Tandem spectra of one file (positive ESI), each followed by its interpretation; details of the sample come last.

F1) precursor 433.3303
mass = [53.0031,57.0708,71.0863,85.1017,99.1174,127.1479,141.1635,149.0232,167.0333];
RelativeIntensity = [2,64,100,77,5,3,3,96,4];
ion = ["","C4H9+","C5H11+","C6H13+","C7H15+","","","C8H5O3+",""]
Result: Ion C27H45O4+, likely [M+H]+ of C27H44O4; structure open. Class: Benzene and substituted derivatives. Confidence 0.92. Retention 2745 s.
Chance of each structure for C27H44O4 [M+H]+: 14% CC(C)CCCCCCCOC(=O)c1ccccc1C(=O)OCCCCCCC(C)C; 9% 2-O-decyl 1-O-nonyl benzene-1,2-dicarboxylate, CCCCCCCCCCOC(=O)c1ccccc1C(=O)OCCCCCCCCC; 77% none of these

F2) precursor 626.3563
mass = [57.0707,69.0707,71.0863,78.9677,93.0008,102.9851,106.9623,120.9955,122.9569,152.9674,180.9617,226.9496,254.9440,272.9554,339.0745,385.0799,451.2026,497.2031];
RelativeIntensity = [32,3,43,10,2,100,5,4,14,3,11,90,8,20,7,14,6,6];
ion = ["C4H9+","","C5H11+","CH3S2+","","C3H3O2S+","C2H3OS2+","C3H5O3S+","C2H3O2S2+","","","","","","","","C21H39O4S3+",""]
Result: Ion formula probably C30H60NO6S3+. Confidence 0.54. Retention 2743 s.
Chance of each structure for C30H56O6S3 [M+NH4]+: 13% CCCCC(CC)COC(=O)CSSC(SCC(=O)OCC(CC)CCCC)C(=O)OCC(CC)CCCC (in silico); 87% none of these

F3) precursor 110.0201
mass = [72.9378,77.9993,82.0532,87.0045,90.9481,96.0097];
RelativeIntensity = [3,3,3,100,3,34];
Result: Likely magnesium adduct ion: MgC2H4N3O+. Confidence 0.92. Retention 2744 s.

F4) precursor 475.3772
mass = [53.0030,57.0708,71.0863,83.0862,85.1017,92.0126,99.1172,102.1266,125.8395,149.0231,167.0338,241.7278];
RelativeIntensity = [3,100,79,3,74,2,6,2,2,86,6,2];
ion = ["","C4H9+","C5H11+","","C6H13+","","C7H15+","","","C8H5O3+","C8H7O4+",""]
Result: Ion C30H51O4+, likely [M+H]+ of C30H50O4; structure open. Class: Benzene and substituted derivatives. Confidence 0.88. Retention 2738 s.
Chance of each structure for C30H50O4 [M+H]+: 15% bis(9-methyldecyl) benzene-1,2-dicarboxylate, CC(C)CCCCCCCCOC(=O)c1ccccc1C(=O)OCCCCCCCCC(C)C; 7% Diundecyl phthalate, CCCCCCCCCCCOC(=O)c1ccccc1C(=O)OCCCCCCCCCCC; 5% bis(3,7,7-trimethyloctyl) benzene-1,2-dicarboxylate, CC(CCCC(C)(C)C)CCOC(=O)c1ccccc1C(=O)OCCC(C)CCCC(C)(C)C; 73% none of these

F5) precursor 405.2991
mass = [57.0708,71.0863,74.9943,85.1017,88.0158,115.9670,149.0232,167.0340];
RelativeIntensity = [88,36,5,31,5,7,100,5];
ion = ["C4H9+","C5H11+","","C6H13+","","","C8H5O3+","C8H7O4+"]
Result: Ion C25H41O4+, likely [M+H]+ of C25H40O4; structure open. Confidence 0.98. Retention 2723 s.
Chance of each structure for C25H40O4 [M+H]+: 20% 1-O-heptyl 2-O-(8-methylnonyl) benzene-1,2-dicarboxylate, CCCCCCCOC(=O)c1ccccc1C(=O)OCCCCCCCC(C)C; 10% CC(C)CCCCCCCOC(=O)c1ccccc1C(=O)OCCCCC(C)C (in silico); 5% CC(C)CCCCCCOC(=O)c1ccccc1C(=O)OCCCCCC(C)C; 4% CCCCCCCCCCOC(=O)c1ccccc1C(=O)OC(C(C)C)C(C)C; 61% none of these

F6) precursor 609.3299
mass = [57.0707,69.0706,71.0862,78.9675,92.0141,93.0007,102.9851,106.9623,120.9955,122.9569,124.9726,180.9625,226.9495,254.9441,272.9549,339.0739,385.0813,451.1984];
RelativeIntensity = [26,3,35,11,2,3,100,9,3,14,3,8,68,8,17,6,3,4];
ion = ["C4H9+","","C5H11+","CH3S2+","","","C3H3O2S+","C2H3OS2+","","C2H3O2S2+","","C4H5O4S2+","","","","","",""]
Result: Ion formula probably C30H57O6S3+. Confidence 0.57. Retention 2728 s.

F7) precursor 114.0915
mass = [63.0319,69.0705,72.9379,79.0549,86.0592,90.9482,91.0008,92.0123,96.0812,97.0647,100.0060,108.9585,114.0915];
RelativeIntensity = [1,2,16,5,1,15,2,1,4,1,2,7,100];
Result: Ion formula probably C6H12NO+. Retention 2715 s.

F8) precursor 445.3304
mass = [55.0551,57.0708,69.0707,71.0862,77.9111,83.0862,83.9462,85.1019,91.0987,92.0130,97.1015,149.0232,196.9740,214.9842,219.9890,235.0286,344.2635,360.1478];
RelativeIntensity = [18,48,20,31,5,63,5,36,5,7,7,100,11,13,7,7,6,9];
ion = ["C4H7+","C4H9+","C5H9+","C5H11+","","C6H11+","","C6H13+","","","C7H13+","C8H5O3+","","","","","",""]
Result: Ion C28H45O4+, likely [M+H]+ of C28H44O4; structure open. Confidence 0.85. Retention 2725 s.

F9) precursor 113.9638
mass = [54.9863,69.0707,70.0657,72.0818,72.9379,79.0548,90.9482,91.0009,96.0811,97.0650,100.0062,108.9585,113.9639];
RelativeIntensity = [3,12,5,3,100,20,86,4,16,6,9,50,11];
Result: Likely iron adduct ion: FeC2H4NO+. Confidence 0.97. Retention 2726 s.

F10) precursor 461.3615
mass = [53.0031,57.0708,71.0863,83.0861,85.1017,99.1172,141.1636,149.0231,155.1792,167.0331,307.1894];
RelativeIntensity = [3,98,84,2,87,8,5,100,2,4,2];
ion = ["","C4H9+","C5H11+","","C6H13+","C7H15+","C10H21+","C8H5O3+","","",""]
Result: Tentatively CC(C)CCCCCCCCOC(=O)c1ccccc1C(=O)OCCCCCCCC(C)C or a related isomer (C29H48O4, [M+H]+). Class: Benzene and substituted derivatives. Confidence 0.51. Retention 2728 s.
Chance of each structure for C29H48O4 [M+H]+: 16% CC(C)CCCCCCCCOC(=O)c1ccccc1C(=O)OCCCCCCCC(C)C; 8% 1-O-decyl 2-O-undecyl benzene-1,2-dicarboxylate, CCCCCCCCCCCOC(=O)c1ccccc1C(=O)OCCCCCCCCCC; 5% CC(C)CCCCCCCCCCOC(=O)c1ccccc1C(=O)OCCCCCC(C)C; 4% 1-O-decyl 2-O-(9-methyldecyl) benzene-1,2-dicarboxylate, CCCCCCCCCCOC(=O)c1ccccc1C(=O)OCCCCCCCCC(C)C; 3% 2-O-(8-methylnonyl) 1-O-undecyl benzene-1,2-dicarboxylate, CCCCCCCCCCCOC(=O)c1ccccc1C(=O)OCCCCCCCC(C)C; 64% none of these

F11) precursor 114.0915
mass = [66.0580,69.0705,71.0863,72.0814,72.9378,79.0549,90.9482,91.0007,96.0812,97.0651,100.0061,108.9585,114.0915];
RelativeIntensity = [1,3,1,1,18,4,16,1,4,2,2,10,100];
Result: Ion formula probably C6H12NO+. Retention 2737 s.

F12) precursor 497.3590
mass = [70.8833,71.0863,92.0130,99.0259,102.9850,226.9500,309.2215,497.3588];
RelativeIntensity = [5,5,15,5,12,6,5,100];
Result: Ion formula C30H50NaO4+; adduct and structure open. This ion alone may not settle the call. Retention 2730 s.

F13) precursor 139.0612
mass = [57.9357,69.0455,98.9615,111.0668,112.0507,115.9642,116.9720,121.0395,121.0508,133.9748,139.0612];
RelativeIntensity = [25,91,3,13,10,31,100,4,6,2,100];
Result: Mass differences fit CO to 111.0668. No confident formula. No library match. Retention 2721 s.

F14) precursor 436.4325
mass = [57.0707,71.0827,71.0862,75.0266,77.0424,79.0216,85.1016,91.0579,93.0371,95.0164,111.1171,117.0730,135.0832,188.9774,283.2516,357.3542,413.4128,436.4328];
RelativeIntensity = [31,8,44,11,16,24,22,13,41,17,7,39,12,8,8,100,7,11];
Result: No confident formula. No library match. Retention 2718 s.

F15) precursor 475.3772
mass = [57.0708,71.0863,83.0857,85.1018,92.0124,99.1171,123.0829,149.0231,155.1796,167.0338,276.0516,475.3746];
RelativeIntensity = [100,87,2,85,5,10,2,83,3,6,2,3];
ion = ["C4H9+","C5H11+","","C6H13+","","C7H15+","","C8H5O3+","","C8H7O4+","","C30H51O4+ precursor"]
Result: Ion C30H51O4+, likely [M+H]+ of C30H50O4; structure open. Class: Benzene and substituted derivatives. Confidence 0.88. Retention 2715 s.
Chance of each structure for C30H50O4 [M+H]+: 15% bis(9-methyldecyl) benzene-1,2-dicarboxylate, CC(C)CCCCCCCCOC(=O)c1ccccc1C(=O)OCCCCCCCCC(C)C; 7% Diundecyl phthalate, CCCCCCCCCCCOC(=O)c1ccccc1C(=O)OCCCCCCCCCCC; 5% bis(3,7,7-trimethyloctyl) benzene-1,2-dicarboxylate, CC(CCCC(C)(C)C)CCOC(=O)c1ccccc1C(=O)OCCC(C)CCCC(C)(C)C; 73% none of these

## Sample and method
Instrument: Q Exactive
Study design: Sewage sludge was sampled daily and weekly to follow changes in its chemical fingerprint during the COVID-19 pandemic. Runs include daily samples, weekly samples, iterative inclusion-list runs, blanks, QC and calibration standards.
Sample: run type: blank; method: iterative inclusion list acquisition
Dataset: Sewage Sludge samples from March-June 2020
